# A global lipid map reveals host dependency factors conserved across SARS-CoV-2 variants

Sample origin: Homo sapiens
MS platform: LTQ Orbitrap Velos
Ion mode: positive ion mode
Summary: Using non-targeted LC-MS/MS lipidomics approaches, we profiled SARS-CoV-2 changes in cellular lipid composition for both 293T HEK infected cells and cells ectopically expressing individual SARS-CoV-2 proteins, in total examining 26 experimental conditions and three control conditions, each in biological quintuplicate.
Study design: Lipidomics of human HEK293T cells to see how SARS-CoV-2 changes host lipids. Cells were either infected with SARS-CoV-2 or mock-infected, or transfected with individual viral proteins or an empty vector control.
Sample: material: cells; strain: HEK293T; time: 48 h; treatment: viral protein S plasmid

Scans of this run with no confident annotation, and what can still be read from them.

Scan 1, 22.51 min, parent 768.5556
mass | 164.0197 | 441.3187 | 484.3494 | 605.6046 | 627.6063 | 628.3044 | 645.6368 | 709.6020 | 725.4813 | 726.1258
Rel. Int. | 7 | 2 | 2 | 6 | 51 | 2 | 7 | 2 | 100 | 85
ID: Ion formula C41H80NNaO8P+; adduct and structure open. This scan alone may not settle the call. Much of the strong signal is not assigned to this ion.

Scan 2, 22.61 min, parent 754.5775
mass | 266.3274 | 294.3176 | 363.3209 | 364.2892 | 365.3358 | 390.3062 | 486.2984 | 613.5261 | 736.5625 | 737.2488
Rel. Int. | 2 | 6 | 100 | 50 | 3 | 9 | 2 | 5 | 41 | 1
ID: Tentative composition C43H81NO7P+.

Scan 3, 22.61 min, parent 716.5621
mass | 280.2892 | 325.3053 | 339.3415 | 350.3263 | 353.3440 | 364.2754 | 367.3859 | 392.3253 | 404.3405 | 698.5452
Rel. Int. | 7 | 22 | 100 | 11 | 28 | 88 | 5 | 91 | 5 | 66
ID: Tentative composition C40H79NO7P+. This scan alone may not settle the call.
